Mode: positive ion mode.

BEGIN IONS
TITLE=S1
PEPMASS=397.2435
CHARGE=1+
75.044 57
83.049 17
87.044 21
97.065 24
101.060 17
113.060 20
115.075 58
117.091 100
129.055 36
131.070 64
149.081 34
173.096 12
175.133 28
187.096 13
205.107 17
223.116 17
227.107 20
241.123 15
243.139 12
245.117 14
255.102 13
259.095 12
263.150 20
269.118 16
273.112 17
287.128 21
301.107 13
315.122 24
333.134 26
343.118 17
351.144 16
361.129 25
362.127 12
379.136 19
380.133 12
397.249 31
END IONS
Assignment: C18H37O9+; most likely C18H36O9 as [M+H]+. No structure assigned. Confidence 0.89. RT 264 s.
Fragment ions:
- 205.107 C9H17O5+
- 187.096 C9H15O4+
- 175.133 C9H19O3+
- 173.096 C12H13O+
- 149.081 C6H13O4+
- 131.070 C6H11O3+
- 129.055 C6H9O3+
- 117.091 C6H13O2+
- 115.075 C6H11O2+
- 113.060 C6H9O2+
- 101.060 C5H9O2+
- 97.065 C6H9O+
- 87.044 C4H7O2+
- 83.049 C5H7O+
- 75.044 C3H7O2+

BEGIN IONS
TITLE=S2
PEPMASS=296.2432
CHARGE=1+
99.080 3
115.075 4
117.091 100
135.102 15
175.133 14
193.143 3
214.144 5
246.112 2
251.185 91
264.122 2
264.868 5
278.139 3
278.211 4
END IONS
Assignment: Tentatively CCOCC(C)OCC(C)OCC(C)OCC(C)O (C14H30O5, [M+NH4]+). Likely class: Organooxygen compounds. Confidence 0.62. RT 270 s.
Fragment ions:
- 251.185 C12H27O5+
- 135.102 C6H15O3+
- 117.091 C6H13O2+
- 115.075 C6H11O2+
Ranked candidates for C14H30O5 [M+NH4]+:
- CCOCC(C)OCC(C)OCC(C)OCC(C)O: 62%
- 2-[2-[2-(2-ethoxypropoxy)propoxy]propoxy]propan-1-ol, CCOC(C)COC(C)COC(C)COC(C)CO: 6%
- other: 32%

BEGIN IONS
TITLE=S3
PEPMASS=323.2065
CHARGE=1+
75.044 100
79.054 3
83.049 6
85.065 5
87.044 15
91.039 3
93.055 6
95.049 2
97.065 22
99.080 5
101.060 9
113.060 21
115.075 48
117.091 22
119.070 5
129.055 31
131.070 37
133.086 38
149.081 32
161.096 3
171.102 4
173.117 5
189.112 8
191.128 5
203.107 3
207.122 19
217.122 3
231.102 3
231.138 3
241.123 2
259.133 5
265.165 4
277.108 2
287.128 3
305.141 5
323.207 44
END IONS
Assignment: Tentative composition C15H31O7+. Confidence 0.82. RT 286 s.
Fragment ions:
- 323.207 C15H31O7+ precursor
- 265.165 C12H25O6+
- 207.122 C9H19O5+
- 191.128 C9H19O4+
- 189.112 C9H17O4+
- 173.117 C9H17O3+
- 149.081 C6H13O4+
- 133.086 C6H13O3+
- 131.070 C6H11O3+
- 129.055 C6H9O3+
- 119.070 C5H11O3+
- 117.091 C6H13O2+
- 115.075 C6H11O2+
- 113.060 C6H9O2+
- 101.060 C5H9O2+
- 99.080 C6H11O+
- 97.065 C6H9O+
- 93.055 C3H9O3+
- 87.044 C4H7O2+
- 85.065 C5H9O+
- 83.049 C5H7O+
- 75.044 C3H7O2+

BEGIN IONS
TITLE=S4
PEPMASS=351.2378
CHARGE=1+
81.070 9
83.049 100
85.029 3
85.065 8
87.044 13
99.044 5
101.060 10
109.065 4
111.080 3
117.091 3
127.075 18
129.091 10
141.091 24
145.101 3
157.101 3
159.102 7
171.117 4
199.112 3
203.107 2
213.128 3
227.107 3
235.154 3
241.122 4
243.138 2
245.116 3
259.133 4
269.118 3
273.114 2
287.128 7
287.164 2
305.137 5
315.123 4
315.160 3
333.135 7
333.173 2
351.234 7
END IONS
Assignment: C17H35O7+; most likely C17H34O7 as [M+H]+. No structure assigned. Confidence 0.87. RT 289 s.
Fragment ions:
- 351.234 C17H35O7+ precursor
- 159.102 C8H15O3+
- 141.091 C8H13O2+
- 129.091 C7H13O2+
- 127.075 C7H11O2+
- 101.060 C5H9O2+
- 99.044 C5H7O2+
- 87.044 C4H7O2+
- 85.065 C5H9O+
- 83.049 C5H7O+
- 81.070 C6H9+

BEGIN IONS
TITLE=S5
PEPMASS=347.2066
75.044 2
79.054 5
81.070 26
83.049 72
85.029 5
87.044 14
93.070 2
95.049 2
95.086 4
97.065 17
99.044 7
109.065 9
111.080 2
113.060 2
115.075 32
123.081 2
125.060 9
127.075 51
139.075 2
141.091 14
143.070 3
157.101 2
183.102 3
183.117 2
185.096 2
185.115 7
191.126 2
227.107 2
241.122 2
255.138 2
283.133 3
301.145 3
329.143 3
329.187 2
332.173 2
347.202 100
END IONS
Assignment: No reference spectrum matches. Formula candidates: C17H31O7+ (86% of fragment height). Top candidate: [M+H]+ of C17H30O7. Under C17H31O7+: fragments: 143.070 C7H11O3+, 141.091 C8H13O2+, 127.075 C7H11O2+, 125.060 C7H9O2+, 115.075 C6H11O2+, 109.065 C7H9O+, 99.044 C5H7O2+, 97.065 C6H9O+, 95.086 C7H11+, 87.044 C4H7O2+, 85.029 C4H5O2+, 83.049 C5H7O+, 81.070 C6H9+, 79.054 C6H7+. RT 292 s.

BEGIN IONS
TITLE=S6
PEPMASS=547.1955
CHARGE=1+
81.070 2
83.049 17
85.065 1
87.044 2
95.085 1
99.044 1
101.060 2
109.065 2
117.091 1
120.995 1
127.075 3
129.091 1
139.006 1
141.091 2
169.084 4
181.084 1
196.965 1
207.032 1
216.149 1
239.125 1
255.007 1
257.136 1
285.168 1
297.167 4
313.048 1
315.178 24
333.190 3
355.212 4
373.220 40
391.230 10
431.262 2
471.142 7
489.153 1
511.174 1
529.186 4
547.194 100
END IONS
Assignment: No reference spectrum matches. Formula: undetermined. By mass alone: 127.075 C7H11O2+, 101.060 C5H9O2+, 87.044 C4H7O2+, 83.049 C5H7O+, 81.070 C6H9+. RT 294 s.

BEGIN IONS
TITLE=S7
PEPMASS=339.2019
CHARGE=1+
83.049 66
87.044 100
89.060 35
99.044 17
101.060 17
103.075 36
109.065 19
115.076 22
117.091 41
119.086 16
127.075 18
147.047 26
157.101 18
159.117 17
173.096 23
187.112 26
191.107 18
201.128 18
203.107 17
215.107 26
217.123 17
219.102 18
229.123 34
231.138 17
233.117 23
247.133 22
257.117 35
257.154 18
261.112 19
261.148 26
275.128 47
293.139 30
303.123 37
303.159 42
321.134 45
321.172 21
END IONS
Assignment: Tentative composition C15H31O8+. This scan alone may not settle the call. RT 299 s.

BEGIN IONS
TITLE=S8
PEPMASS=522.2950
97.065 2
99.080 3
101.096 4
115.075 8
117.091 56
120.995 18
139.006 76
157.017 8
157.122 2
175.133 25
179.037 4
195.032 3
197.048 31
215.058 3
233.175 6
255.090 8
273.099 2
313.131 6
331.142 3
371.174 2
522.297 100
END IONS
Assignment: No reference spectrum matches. Formula candidates: C23H45N3O8P+ (94% of fragment height). By mass alone: 117.091 C6H13O2+, 115.075 C6H11O2+. RT 314 s.

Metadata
Source given for the study: environmental samples
Mass spectrometer: Q Exactive
Preparation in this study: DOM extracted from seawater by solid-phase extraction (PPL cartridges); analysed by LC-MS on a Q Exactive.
Extract: solid-phase extraction (PPL)
Material: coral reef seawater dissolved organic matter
Setting: coral reef
Method: Q Exactive LC-MS
Project: DOM - Curacao Coral Reef
Keywords: DOM, Coral Reef, Curacao, non-targted Metabolomics
